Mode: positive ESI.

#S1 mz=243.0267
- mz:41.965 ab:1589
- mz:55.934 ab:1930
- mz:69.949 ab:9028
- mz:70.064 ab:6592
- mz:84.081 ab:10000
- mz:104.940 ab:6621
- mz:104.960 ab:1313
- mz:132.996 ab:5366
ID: No formula scored well. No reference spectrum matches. tR 0.9 min.

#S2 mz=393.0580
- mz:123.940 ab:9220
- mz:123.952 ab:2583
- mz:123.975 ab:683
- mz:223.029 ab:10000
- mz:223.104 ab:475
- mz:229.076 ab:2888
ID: Best ion formula, uncertain: C16H18KO9+. This ion alone may not settle the call. tR 1.1 min.

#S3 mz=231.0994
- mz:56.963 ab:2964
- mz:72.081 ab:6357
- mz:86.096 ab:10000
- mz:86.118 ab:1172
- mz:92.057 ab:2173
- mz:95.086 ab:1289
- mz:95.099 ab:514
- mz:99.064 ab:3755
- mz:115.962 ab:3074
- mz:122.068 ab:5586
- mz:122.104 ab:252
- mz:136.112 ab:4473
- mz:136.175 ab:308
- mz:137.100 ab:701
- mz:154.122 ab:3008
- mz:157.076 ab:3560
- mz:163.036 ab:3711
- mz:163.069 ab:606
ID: Precursor loses C5H8 to 163.036. Fragments with one fitting formula: 157.076 C10H9N2+, 86.096 C5H12N+, 72.081 C4H10N+. Possible markers: 86.096 (leucine or isoleucine immonium). No formula scored well. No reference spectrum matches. tR 1.3 min.

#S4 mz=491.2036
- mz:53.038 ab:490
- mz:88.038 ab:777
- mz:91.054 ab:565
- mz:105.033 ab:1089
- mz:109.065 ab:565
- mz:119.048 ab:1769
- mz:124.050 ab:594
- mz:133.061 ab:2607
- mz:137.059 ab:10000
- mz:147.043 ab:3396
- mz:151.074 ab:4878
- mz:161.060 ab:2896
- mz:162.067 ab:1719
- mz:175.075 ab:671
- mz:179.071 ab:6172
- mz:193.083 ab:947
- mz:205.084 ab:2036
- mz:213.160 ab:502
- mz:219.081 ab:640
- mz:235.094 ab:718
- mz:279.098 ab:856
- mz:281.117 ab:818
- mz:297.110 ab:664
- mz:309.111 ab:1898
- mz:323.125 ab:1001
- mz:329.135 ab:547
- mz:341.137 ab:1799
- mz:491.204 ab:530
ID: Fragments with one fitting formula: 124.050 C5H6N3O+, 109.065 C7H9O+, 91.054 C7H7+. No formula scored well. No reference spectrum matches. tR 1.4 min.

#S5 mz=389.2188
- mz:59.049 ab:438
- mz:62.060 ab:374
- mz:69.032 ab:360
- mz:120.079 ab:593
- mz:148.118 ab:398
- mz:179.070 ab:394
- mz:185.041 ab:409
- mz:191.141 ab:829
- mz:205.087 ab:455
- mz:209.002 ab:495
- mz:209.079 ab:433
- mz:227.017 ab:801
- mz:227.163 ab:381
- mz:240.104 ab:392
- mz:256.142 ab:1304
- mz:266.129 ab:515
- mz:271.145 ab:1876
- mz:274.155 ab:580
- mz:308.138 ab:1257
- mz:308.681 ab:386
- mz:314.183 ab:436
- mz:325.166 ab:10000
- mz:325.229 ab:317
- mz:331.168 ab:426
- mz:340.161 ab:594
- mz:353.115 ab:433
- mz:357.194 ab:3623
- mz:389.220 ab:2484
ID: Best ion formula, uncertain: C19H33O8+. This scan alone may not settle the call. tR 1.4 min.

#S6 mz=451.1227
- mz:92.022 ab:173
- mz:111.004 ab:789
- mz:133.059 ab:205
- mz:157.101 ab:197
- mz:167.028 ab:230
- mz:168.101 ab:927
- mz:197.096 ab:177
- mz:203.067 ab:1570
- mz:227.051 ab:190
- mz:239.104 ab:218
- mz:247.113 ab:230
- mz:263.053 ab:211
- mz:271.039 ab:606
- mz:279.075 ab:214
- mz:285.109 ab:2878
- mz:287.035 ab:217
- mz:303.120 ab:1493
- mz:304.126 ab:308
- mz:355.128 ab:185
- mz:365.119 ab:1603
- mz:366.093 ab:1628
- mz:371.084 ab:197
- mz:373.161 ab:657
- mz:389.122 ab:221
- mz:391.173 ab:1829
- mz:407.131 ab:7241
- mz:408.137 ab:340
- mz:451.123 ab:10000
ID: Best ion formula, uncertain: C19H24NaO11+. This scan alone may not settle the call. tR 1.5 min.
Assigned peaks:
- 451.123 C19H24NaO11+ precursor
- 407.131 C18H24NaO9+ loss of CO2
- 366.093 C17H18O9+•
- 365.119 C16H22NaO8+ loss of C3H2O3
- 303.120 C15H20NaO5+
- 285.109 C15H18NaO4+
- 203.067 C10H12NaO3+
- 111.004 C3H4NaO3+

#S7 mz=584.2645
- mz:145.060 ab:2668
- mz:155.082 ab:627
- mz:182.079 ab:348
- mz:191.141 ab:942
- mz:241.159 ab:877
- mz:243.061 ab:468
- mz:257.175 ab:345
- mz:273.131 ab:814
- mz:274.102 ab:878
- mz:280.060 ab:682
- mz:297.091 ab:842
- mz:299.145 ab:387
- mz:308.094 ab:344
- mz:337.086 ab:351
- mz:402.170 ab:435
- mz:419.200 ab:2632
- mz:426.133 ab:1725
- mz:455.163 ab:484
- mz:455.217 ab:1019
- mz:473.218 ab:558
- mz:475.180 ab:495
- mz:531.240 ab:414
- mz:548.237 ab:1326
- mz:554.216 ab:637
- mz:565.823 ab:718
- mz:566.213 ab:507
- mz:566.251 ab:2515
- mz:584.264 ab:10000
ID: Precursor loses H2O to 566.251. Fragments with one fitting formula: 145.060 C5H9N2O3+. No formula scored well. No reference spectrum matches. tR 1.6 min.

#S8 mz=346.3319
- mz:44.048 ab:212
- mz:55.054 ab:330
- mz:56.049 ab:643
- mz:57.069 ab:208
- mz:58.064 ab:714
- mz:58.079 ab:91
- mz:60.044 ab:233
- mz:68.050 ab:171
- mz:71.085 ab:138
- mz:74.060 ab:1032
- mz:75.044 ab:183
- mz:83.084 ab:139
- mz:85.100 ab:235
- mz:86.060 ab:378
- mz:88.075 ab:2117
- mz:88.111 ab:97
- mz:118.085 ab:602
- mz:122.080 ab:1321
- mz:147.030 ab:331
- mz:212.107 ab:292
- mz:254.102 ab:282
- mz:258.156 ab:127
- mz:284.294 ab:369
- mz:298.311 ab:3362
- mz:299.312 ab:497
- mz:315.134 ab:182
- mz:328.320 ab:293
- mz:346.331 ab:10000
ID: The ion is C20H44NO3+. tR 1.9 min.
Assigned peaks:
- 346.331 C20H44NO3+ precursor
- 328.320 C20H42NO2+ loss of H2O
- 284.294 C18H38NO+ loss of C2H6O2
- 122.080 C4H12NO3+
- 88.075 C4H10NO+
- 86.060 C4H8NO+
- 85.100 C6H13+
- 83.084 C6H11+
- 75.044 C3H7O2+
- 74.060 C3H8NO+
- 71.085 C5H11+
- 68.050 C4H6N+
- 60.044 C2H6NO+
- 58.064 C3H8N+
- 57.069 C4H9+
- 56.049 C3H6N+
- 55.054 C4H7+

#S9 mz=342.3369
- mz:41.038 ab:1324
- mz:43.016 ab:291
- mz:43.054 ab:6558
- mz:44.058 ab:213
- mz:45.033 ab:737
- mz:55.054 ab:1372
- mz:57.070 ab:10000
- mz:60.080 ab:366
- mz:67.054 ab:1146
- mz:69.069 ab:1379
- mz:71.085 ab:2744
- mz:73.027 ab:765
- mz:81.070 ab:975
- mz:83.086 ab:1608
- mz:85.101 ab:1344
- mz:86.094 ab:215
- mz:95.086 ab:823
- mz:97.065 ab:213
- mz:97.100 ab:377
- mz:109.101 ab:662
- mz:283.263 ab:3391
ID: Tentatively hexadecanoylcholine, CCCCCCCCCCCCCCCC(=O)OCC[N+](C)(C)C or a related isomer (C21H44NO2, [M]+). tR 2.2 min.
Assigned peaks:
- 283.263 C18H35O2+ loss of C3H9N
- 109.101 C8H13+
- 95.086 C7H11+
- 85.101 C6H13+
- 83.086 C6H11+
- 81.070 C6H9+
- 73.027 C3H5O2+
- 71.085 C5H11+
- 69.069 C5H9+
- 67.054 C5H7+
- 57.070 C4H9+
- 55.054 C4H7+
- 45.033 C2H5O+
- 43.054 C3H7+
- 41.038 C3H5+
Ranked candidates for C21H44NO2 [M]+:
- hexadecanoylcholine, CCCCCCCCCCCCCCCC(=O)OCC[N+](C)(C)C: 56%
- none of these: 44%

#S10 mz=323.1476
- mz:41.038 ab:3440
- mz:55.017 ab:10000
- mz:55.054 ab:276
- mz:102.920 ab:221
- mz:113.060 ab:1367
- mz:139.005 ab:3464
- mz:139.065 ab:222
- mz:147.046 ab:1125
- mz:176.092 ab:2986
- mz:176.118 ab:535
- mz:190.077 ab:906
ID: Best ion formula, uncertain: C15H24NaO6+. This scan alone may not settle the call. tR 2.2 min.

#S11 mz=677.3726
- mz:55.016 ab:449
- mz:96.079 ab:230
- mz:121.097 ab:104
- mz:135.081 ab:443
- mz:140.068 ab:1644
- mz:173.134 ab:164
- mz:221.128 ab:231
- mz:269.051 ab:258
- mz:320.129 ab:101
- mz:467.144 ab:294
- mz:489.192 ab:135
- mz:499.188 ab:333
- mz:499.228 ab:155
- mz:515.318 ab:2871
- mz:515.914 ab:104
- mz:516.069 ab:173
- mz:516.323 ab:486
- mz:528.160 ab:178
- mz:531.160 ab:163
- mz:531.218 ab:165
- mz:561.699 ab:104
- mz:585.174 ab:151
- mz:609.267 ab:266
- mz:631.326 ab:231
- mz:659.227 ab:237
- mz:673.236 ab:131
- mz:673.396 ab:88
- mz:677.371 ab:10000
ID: Best ion formula, uncertain: C31H58NaO14+. tR 2.4 min.
Assigned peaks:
- 677.371 C31H58NaO14+ precursor
- 515.318 C25H48NaO9+
- 489.192 C20H34NaO12+
- 135.081 C9H11O+

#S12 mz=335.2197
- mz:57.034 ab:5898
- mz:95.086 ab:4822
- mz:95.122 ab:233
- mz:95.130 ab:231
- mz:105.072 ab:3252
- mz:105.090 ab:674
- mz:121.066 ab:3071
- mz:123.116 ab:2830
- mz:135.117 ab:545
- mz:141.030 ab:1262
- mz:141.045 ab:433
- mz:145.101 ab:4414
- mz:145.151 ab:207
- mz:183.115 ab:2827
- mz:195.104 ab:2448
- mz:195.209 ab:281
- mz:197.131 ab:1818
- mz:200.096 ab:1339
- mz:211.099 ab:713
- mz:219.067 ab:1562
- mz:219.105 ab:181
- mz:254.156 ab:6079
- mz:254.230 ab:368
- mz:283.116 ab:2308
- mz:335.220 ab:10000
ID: Fragments with one fitting formula: 145.101 C11H13+, 135.117 C10H15+, 123.116 C9H15+, 95.086 C7H11+. No formula scored well. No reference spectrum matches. tR 2.4 min.

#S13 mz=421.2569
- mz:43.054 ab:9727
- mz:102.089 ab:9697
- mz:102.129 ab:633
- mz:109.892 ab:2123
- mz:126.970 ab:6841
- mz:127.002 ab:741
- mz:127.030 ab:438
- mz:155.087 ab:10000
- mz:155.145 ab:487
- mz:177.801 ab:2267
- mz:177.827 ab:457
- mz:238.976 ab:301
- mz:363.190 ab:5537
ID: Fragments with one fitting formula: 127.002 C5H3O4+, 43.054 C3H7+. No formula scored well. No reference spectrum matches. tR 2.8 min.

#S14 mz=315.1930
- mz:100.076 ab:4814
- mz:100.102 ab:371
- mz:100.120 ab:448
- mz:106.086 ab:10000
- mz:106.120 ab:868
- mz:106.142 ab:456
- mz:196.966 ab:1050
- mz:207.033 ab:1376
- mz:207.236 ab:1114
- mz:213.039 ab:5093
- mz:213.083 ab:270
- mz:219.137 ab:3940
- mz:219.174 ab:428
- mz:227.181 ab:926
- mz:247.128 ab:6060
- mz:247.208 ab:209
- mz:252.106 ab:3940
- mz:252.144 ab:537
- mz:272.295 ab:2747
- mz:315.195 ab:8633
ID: Fragments with one fitting formula: 106.086 C4H12NO2+, 100.076 C5H10NO+. No formula scored well. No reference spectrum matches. tR 2.8 min.

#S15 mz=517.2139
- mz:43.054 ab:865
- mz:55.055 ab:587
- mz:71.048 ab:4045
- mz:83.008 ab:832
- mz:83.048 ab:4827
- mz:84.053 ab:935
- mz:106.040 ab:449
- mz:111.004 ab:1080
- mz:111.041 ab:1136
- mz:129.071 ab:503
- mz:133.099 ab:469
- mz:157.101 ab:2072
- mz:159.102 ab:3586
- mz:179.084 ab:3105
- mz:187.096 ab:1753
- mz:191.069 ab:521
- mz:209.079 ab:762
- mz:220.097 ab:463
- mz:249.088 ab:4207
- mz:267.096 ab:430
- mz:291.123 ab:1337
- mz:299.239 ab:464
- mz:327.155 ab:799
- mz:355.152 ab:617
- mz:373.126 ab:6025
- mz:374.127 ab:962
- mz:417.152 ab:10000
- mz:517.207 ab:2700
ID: Fragments with one fitting formula: 159.102 C8H15O3+, 157.101 C12H13+, 55.055 C4H7+, 43.054 C3H7+. No formula scored well. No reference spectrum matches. tR 2.8 min.

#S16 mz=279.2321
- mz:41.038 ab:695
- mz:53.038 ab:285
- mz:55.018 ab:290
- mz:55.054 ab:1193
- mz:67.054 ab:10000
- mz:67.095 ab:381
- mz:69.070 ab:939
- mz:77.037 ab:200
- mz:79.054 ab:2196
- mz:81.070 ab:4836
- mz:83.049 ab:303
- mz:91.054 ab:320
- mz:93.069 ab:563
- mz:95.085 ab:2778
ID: C18H31O2+; most likely C18H30O2 as [M+H]+. No structure assigned. tR 2.9 min.
Assigned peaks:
- 95.085 C7H11+
- 93.069 C7H9+
- 81.070 C6H9+
- 79.054 C6H7+
- 69.070 C5H9+
- 67.054 C5H7+
- 55.054 C4H7+
- 41.038 C3H5+

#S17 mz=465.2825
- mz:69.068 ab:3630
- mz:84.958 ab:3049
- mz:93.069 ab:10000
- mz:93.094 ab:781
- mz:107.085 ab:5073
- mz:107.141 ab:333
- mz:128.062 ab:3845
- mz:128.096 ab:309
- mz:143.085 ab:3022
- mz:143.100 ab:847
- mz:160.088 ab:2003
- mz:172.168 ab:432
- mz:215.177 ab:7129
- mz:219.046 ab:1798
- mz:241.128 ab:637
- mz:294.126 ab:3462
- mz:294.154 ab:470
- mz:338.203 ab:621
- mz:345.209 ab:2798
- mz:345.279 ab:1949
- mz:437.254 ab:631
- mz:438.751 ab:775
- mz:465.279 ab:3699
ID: Fragments with one fitting formula: 143.085 C11H11+, 107.085 C8H11+. No formula scored well. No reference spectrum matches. tR 2.9 min.

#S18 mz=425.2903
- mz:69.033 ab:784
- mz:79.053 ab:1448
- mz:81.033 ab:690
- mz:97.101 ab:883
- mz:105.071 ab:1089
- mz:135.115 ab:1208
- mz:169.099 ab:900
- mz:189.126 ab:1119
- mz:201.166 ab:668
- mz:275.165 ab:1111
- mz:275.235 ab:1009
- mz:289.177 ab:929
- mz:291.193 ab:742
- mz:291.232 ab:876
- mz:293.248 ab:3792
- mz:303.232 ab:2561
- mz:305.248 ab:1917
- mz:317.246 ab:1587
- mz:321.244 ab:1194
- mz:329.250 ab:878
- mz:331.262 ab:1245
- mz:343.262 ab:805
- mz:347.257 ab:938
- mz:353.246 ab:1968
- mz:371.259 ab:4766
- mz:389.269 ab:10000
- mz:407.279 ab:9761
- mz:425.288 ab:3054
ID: C24H41O6+; most likely C24H40O6 as [M+H]+. No structure assigned. tR 2.9 min.
Assigned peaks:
- 425.288 C24H41O6+ precursor
- 407.279 C24H39O5+ loss of H2O
- 389.269 C24H37O4+ loss of 2 H2O
- 353.246 C24H33O2+ loss of H8O4
- 347.257 C22H35O3+ loss of C2H6O3
- 343.262 C23H35O2+ loss of CH6O4
- 331.262 C22H35O2+ loss of C2H6O4
- 317.246 C21H33O2+
- 303.232 C20H31O2+
- 293.248 C19H33O2+
- 291.232 C19H31O2+
- 189.126 C13H17O+
- 97.101 C7H13+
- 81.033 C5H5O+
- 69.033 C4H5O+

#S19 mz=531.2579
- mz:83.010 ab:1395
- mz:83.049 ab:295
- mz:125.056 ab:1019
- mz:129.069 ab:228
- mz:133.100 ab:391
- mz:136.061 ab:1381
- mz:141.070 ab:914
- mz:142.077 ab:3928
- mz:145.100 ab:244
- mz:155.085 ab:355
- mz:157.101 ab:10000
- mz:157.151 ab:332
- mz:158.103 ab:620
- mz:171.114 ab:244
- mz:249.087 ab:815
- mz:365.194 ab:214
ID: C27H40NaO9+; most likely C27H40O9 as [M+Na]+. No structure assigned. This ion alone may not settle the call. tR 3.0 min.
Assigned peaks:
- 157.101 C12H13+
- 142.077 C11H10+•
- 141.070 C11H9+
- 83.010 C2H4NaO2+

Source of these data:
Species: Thapsia garganica
Preparation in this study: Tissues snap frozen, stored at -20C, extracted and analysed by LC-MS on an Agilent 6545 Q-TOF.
Study: Thapsia Chemical Defense
Keywords: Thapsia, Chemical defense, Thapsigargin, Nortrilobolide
